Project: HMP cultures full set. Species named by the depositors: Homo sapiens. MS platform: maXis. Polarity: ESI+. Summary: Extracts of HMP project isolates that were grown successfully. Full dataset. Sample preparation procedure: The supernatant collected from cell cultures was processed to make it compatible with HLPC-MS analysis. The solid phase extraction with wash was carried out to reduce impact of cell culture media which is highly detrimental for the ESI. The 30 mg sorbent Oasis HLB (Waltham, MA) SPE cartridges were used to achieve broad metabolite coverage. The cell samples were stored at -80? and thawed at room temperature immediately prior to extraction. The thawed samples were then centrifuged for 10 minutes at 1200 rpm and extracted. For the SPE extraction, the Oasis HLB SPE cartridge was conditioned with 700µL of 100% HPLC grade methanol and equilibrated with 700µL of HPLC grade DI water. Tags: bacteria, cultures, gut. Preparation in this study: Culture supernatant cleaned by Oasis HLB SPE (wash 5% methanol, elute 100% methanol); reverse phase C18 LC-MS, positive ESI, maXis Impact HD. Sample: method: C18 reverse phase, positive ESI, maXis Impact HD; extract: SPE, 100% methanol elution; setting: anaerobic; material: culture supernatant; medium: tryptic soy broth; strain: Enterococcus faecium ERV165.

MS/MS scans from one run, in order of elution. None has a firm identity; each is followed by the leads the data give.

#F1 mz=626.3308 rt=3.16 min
86.0946 = 9, 116.0692 = 9, 158.1196 = 23, 160.0490 = 10, 178.0610 = 28 = C8H8N3O2+, 183.1487 = 32 = C10H19N2O+, 186.1172 = 9, 206.0542 = 26, 211.1428 = 40 = C11H19N2O2+, 212.1453 = 19, 229.1540 = 100 = C11H21N2O3+, 230.1588 = 15, 231.1391 = 9 = C15H19O2+, 245.9380 = 8, 267.1190 = 8, 273.1339 = 68, 274.1401 = 10, 283.1657 = 55, 284.1624 = 14, 301.1288 = 39, 326.2056 = 59, 396.2437 = 23, 397.2581 = 13, 398.1847 = 34, 399.1848 = 14 = C17H27N4O7+, 439.2944 = 16 = C27H39N2O3+ loss of C4H5N5O4, 511.2668 = 13, 623.0366 = 27.
ID: C31H44N7O7+; most likely C31H43N7O7 as [M+H]+. No structure assigned. A better scan would help confirm this.

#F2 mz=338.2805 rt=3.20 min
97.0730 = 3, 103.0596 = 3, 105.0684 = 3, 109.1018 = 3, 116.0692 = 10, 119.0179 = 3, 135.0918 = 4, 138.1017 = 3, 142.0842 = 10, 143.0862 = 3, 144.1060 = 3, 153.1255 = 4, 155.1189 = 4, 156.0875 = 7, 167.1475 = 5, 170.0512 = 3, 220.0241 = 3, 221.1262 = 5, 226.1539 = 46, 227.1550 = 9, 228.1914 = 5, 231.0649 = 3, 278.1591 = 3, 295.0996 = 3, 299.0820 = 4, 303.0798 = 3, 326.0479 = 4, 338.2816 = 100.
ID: Candidate ion formulas, none certain: C19H36N3O2+, score 0.09. Small ions: 116.0692 C5H10NO2+, 109.1018 C8H13+.

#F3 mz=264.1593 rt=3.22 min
91.0455 = 3, 99.0800 = 9 = C6H11O+ loss of C9H11NO2, 103.0558 = 6, 107.0504 = 2, 109.0620 = 3, 119.9569 = 2, 120.0809 = 100 = C8H10N+ loss of C7H12O3, 121.0212 = 3, 121.0837 = 12, 123.0814 = 2, 125.0868 = 2, 131.0537 = 2, 148.9932 = 2, 149.0539 = 2, 156.9929 = 2, 161.0680 = 2, 161.1059 = 2, 165.1033 = 2, 166.0505 = 4, 166.0859 = 75 = C9H12NO2+ loss of C6H10O, 167.0906 = 6, 174.0708 = 2, 199.9668 = 2, 207.0998 = 2, 224.1168 = 2, 245.2267 = 2, 253.1120 = 2, 264.1571 = 2 = C15H22NO3+ (precursor).
ID: C15H22NO3+; most likely C15H21NO3 as [M+H]+. No structure assigned. Likely class: Carboxylic acids and derivatives. A better scan would help confirm this.
Possible structures for C15H21NO3 [M+H]+ (probability): Phe-C6:0, CCCCCC(=O)NC(Cc1ccccc1)C(=O)O, p=0.19; 2-(4-methylpentanoylamino)-3-phenylpropanoic acid, CC(C)CCC(=O)NC(Cc1ccccc1)C(=O)O, p=0.12; none of these, p=0.69

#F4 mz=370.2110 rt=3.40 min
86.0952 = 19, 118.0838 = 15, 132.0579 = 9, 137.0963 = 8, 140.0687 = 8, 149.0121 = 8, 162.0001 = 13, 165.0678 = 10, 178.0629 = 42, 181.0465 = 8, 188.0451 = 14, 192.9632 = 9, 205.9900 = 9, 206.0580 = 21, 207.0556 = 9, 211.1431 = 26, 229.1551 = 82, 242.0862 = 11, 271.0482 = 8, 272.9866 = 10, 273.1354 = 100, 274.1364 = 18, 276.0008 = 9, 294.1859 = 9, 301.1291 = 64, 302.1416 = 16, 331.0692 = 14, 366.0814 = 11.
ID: Small ions: 137.0963 C9H13O+, 86.0952 C5H12N+. Possible markers: 86.0952 (leucine or isoleucine immonium).

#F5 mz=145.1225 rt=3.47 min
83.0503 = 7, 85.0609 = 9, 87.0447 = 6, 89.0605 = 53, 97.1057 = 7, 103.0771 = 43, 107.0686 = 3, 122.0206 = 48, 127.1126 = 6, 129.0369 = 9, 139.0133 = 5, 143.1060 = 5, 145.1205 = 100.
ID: Composition C8H17O2+; not identified further. A better scan would help confirm this.

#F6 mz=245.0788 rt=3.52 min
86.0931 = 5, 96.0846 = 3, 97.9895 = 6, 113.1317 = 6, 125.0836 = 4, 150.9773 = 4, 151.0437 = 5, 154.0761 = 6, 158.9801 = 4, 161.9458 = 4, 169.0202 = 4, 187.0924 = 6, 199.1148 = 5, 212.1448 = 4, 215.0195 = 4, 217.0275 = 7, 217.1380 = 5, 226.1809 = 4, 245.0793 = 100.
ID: Tentative composition C12H14NaO4+. A better scan would help confirm this.

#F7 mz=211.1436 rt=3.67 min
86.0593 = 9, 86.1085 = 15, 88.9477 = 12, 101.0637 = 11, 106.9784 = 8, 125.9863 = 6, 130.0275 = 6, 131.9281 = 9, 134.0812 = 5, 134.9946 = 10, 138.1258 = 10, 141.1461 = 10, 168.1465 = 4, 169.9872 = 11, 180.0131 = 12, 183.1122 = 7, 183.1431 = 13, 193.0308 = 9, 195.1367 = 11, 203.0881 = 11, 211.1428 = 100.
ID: Tentative composition C11H19N2O2+.

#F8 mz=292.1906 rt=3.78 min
88.9495 = 2, 96.0892 = 3, 103.0570 = 4, 120.0811 = 90 = C8H10N+ loss of C9H16O3, 121.0838 = 4, 124.9880 = 2, 127.1105 = 13 = C8H15O+ loss of C9H11NO2, 132.0545 = 2, 149.0599 = 10 = C9H9O2+ loss of C8H17NO, 166.0852 = 100 = C9H12NO2+ loss of C8H14O, 167.0881 = 11, 177.0781 = 2, 186.8848 = 2, 189.8636 = 2, 197.1257 = 2, 198.9513 = 2, 205.0819 = 2, 223.0948 = 2, 227.1145 = 2, 232.1609 = 4, 233.0804 = 2, 237.1072 = 3, 240.0767 = 3, 246.1973 = 4, 251.0898 = 3, 263.1274 = 3, 269.9587 = 4, 292.1870 = 3 = C17H26NO3+ (precursor).
ID: [M+H]+ of C17H25NO3; best candidate, uncertain: Phe-C8:0, CCCCCCCC(=O)NC(Cc1ccccc1)C(=O)O.
Possible structures for C17H25NO3 [M+H]+ (probability): Phe-C8:0, CCCCCCCC(=O)NC(Cc1ccccc1)C(=O)O, p=0.69; none of these, p=0.31

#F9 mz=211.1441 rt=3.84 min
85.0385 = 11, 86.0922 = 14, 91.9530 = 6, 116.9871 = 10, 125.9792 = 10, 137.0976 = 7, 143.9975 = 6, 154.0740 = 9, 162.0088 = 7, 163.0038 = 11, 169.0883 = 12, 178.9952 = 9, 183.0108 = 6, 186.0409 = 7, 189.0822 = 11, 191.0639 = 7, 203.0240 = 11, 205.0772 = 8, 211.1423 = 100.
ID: Tentative composition C11H19N2O2+.

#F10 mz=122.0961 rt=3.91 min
79.0564 = 11, 103.0550 = 6, 105.0465 = 3, 105.0696 = 100 = C8H9+ loss of NH3, 106.0732 = 10, 116.9743 = 2, 122.0943 = 9.
ID: Tentative composition C8H12N+. A better scan would help confirm this.

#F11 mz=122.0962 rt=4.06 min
79.0574 = 6, 99.9479 = 4, 102.0338 = 3, 104.0577 = 3, 105.0690 = 100 = C8H9+ loss of NH3, 106.0724 = 13, 113.9587 = 2, 122.0964 = 24 = C8H12N+ (precursor).
ID: Composition C8H12N+; not identified further. Likely class: Benzene and substituted derivatives. A better scan would help confirm this.

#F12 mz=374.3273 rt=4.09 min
86.0942 = 4, 104.0724 = 4, 127.0206 = 3, 131.0789 = 3, 153.1263 = 5 = C10H17O+, 165.0273 = 3, 177.0280 = 3, 193.9866 = 4, 220.0447 = 4, 222.9387 = 4, 227.0299 = 3, 246.9127 = 3, 249.9299 = 3, 255.2313 = 100 = C16H31O2+ loss of C5H13NO2, 256.2354 = 15, 269.2509 = 3, 277.9684 = 3, 280.0057 = 4, 285.0059 = 3, 285.1067 = 3, 291.0598 = 4, 331.0570 = 5, 344.2302 = 3, 353.1181 = 4, 358.2150 = 3, 359.0996 = 3, 368.6639 = 4, 374.3284 = 88 = C21H44NO4+ (precursor).
ID: Tentative composition C21H44NO4+.

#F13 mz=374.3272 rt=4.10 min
85.0675 = 2, 91.0571 = 1, 95.0842 = 2, 97.9921 = 1, 109.0996 = 2, 115.0368 = 1, 120.0823 = 3, 147.1125 = 1, 175.0244 = 1, 188.9858 = 1, 212.9738 = 1, 217.1000 = 1, 221.0157 = 1, 250.9369 = 1, 255.2323 = 100 = C16H31O2+ loss of C5H13NO2, 256.2340 = 20, 257.2326 = 1, 268.2646 = 1, 269.2623 = 2, 285.8999 = 1, 286.9870 = 1, 287.1904 = 1, 301.0566 = 1, 319.0994 = 1, 320.8746 = 1, 374.3266 = 82 = C21H44NO4+ (precursor).
ID: Composition C21H44NO4+; not identified further. A better scan would help confirm this.

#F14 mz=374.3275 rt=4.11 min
81.0691 = 1, 85.1006 = 1, 109.1016 = 1, 120.0817 = 1, 122.0978 = 1, 158.0996 = 1, 166.0588 = 1, 183.0852 = 1, 195.1370 = 1, 221.9406 = 1, 236.0324 = 1, 255.2323 = 100 = C16H31O2+ loss of C5H13NO2, 256.2346 = 17, 257.2245 = 2, 268.9705 = 1, 274.0523 = 1, 286.9224 = 1, 291.1060 = 1, 298.9320 = 1, 315.2550 = 1, 337.3212 = 1, 339.0194 = 1, 341.0338 = 1, 372.3379 = 1, 374.3278 = 92 = C21H44NO4+ (precursor).
ID: Composition C21H44NO4+; not identified further. A better scan would help confirm this.

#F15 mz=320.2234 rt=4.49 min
95.0869 = 4, 120.0800 = 54 = C8H10N+, 121.0863 = 3, 125.0337 = 6, 139.0835 = 3, 150.8955 = 4, 155.1414 = 12 = C10H19O+ loss of C9H11NO2, 166.0865 = 100 = C9H12NO2+ loss of C10H18O, 167.0896 = 13, 168.0934 = 6, 173.0574 = 6, 174.0482 = 12, 180.9538 = 6, 187.9788 = 3, 189.9814 = 4, 206.9709 = 4, 218.0360 = 5, 227.0667 = 2, 241.0439 = 3, 263.1107 = 4, 265.9867 = 4, 268.9402 = 5, 274.9989 = 5, 279.0875 = 6, 279.8759 = 3, 298.1057 = 4, 305.0381 = 4, 320.2224 = 3 = C19H30NO3+ (precursor).
ID: [M+H]+ of C19H29NO3; probably Phe-C10:0, CCCCCCCCCC(=O)NC(Cc1ccccc1)C(=O)O or a near isomer. Likely class: Carboxylic acids and derivatives. A better scan would help confirm this.
Possible structures for C19H29NO3 [M+H]+ (probability): Phe-C10:0, CCCCCCCCCC(=O)NC(Cc1ccccc1)C(=O)O, p=0.38; 2-(3,7-dimethyloctanoylamino)-3-phenylpropanoic acid, CC(C)CCCC(C)CC(=O)NC(Cc1ccccc1)C(=O)O, p=0.11; none of these, p=0.51

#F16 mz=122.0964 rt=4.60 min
79.0549 = 4, 89.0125 = 4, 90.9485 = 3, 100.0212 = 3, 103.0518 = 3, 105.0687 = 100 = C8H9+ loss of NH3, 106.0744 = 11, 109.9375 = 3, 110.9749 = 4, 116.9914 = 2, 122.0989 = 11.
ID: Composition C8H12N+; not identified further. Likely class: Benzene and substituted derivatives. A better scan would help confirm this.

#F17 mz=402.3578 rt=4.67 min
97.1013 = 1, 115.0387 = 1, 129.0794 = 1, 242.8725 = 1, 243.1575 = 1, 283.2643 = 83 = C18H35O2+ loss of C5H13NO2, 284.2658 = 18, 285.2712 = 2, 309.1668 = 1, 402.3587 = 100 = C23H48NO4+ (precursor).
ID: [M]+ of C23H48NO4; probably 2-hexadecanoyloxyethyl-bis(2-hydroxyethyl)-methylazanium, CCCCCCCCCCCCCCCC(=O)OCC[N+](C)(CCO)CCO or a near isomer.
Possible structures (probability): 2-hexadecanoyloxyethyl-bis(2-hydroxyethyl)-methylazanium, CCCCCCCCCCCCCCCC(=O)OCC[N+](C)(CCO)CCO as [M]+, p=0.70; 2-[2-[2-(methylamino)ethoxy]ethoxy]ethyl hexadecanoate, CCCCCCCCCCCCCCCC(=O)OCCOCCOCCNC as [M+H]+, p=0.03; none of these, p=0.27

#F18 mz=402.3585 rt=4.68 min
83.0860 = 1, 283.2630 = 98 = C18H35O2+ loss of C5H13NO2, 284.2281 = 1, 284.2679 = 18, 285.2731 = 2, 402.3586 = 100 = C23H48NO4+ (precursor).
ID: [M]+ of C23H48NO4; probably 2-hexadecanoyloxyethyl-bis(2-hydroxyethyl)-methylazanium, CCCCCCCCCCCCCCCC(=O)OCC[N+](C)(CCO)CCO or a near isomer.
Possible structures (probability): 2-hexadecanoyloxyethyl-bis(2-hydroxyethyl)-methylazanium, CCCCCCCCCCCCCCCC(=O)OCC[N+](C)(CCO)CCO as [M]+, p=0.70; 2-[2-[2-(methylamino)ethoxy]ethoxy]ethyl hexadecanoate, CCCCCCCCCCCCCCCC(=O)OCCOCCOCCNC as [M+H]+, p=0.03; none of these, p=0.27

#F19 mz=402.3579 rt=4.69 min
85.0963 = 1, 95.0867 = 1, 97.1011 = 1, 283.2640 = 90 = C18H35O2+ loss of C5H13NO2, 284.2657 = 13, 285.2677 = 2, 402.3582 = 100 = C23H48NO4+ (precursor).
ID: [M]+ of C23H48NO4; probably 2-hexadecanoyloxyethyl-bis(2-hydroxyethyl)-methylazanium, CCCCCCCCCCCCCCCC(=O)OCC[N+](C)(CCO)CCO or a near isomer.
Possible structures (probability): 2-hexadecanoyloxyethyl-bis(2-hydroxyethyl)-methylazanium, CCCCCCCCCCCCCCCC(=O)OCC[N+](C)(CCO)CCO as [M]+, p=0.70; 2-[2-[2-(methylamino)ethoxy]ethoxy]ethyl hexadecanoate, CCCCCCCCCCCCCCCC(=O)OCCOCCOCCNC as [M+H]+, p=0.05; none of these, p=0.25
